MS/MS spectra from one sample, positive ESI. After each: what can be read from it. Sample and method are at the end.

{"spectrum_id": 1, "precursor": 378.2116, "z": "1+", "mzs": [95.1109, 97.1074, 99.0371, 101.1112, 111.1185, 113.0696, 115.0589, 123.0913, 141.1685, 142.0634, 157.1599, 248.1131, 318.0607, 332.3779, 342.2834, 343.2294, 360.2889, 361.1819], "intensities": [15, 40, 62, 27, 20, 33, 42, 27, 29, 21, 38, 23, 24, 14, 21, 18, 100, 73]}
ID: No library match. No confident formula. Fragments with one fitting formula: 123.0913 C7H11N2+. Observed at 1087 s.

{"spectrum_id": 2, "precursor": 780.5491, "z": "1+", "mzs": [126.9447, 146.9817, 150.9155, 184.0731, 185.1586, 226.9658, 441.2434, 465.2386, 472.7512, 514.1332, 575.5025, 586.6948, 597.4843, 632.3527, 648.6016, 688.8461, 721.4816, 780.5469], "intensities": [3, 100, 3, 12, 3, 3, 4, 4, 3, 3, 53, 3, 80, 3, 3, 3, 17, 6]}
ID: Likely formula C42H80NO8P ([M+Na]+, ion C42H80NNaO8P+). Class: Glycerophospholipids. Observed at 1147 s.
Annotated peaks: 146.9817 = C2H5NaO4P+ | 465.2386 = C23H39NaO6P+ | 780.5469 = C42H80NNaO8P+ (precursor)

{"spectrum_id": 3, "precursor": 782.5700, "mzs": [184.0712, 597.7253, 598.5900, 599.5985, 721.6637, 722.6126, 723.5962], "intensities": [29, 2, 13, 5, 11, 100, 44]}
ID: Best ion formula, uncertain: C44H81NO8P+. This scan alone may not settle the call. Much of the strong signal is not assigned to this ion. Observed at 1149 s.

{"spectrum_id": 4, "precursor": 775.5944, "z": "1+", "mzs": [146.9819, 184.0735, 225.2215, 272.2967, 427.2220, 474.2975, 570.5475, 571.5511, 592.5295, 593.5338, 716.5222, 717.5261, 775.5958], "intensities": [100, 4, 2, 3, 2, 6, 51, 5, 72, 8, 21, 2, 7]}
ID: Best ion formula, uncertain: C42H84N2O8P+. Class: Glycerophospholipids. This scan alone may not settle the call. Observed at 1164 s.
Annotated peaks: 184.0735 = C5H15NO4P+ | 474.2975 = C24H45NO6P+ | 592.5295 = C37H70NO4+ | 716.5222 = C39H75NO8P+ (loss of C3H9N) | 775.5958 = C42H84N2O8P+ (precursor)

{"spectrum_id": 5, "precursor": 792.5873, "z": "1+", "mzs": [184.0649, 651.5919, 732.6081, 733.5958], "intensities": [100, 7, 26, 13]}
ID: Best ion formula, uncertain: C46H83NO7P+. Observed at 1170 s.

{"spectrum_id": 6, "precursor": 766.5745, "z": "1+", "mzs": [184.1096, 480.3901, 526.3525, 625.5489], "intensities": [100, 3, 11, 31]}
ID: Best ion formula, uncertain: C44H81NO7P+. Class: Glycerophospholipids. Observed at 1178 s.
Annotated peaks: 184.1096 = C6H19NO3P+

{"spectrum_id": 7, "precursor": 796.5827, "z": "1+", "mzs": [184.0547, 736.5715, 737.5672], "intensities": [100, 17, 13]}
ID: Best ion formula, uncertain: C45H83NO8P+. This scan alone may not settle the call. Much of the strong signal is not assigned to this ion. Observed at 1182 s.

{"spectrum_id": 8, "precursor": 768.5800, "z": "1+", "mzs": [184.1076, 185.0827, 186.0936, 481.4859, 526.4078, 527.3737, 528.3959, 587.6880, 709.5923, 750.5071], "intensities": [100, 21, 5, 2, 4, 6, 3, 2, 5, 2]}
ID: Best ion formula, uncertain: C44H81NO7P+. The selected precursor is its M+2 isotope peak. Observed at 1190 s.

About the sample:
Species: Homo sapiens
Instrument: LTQ Velos ETD
Run details: method: LC-MS/MS lipidomics positive mode; clinical group: reference population, no known metabolic disease; material: blood plasma
Project: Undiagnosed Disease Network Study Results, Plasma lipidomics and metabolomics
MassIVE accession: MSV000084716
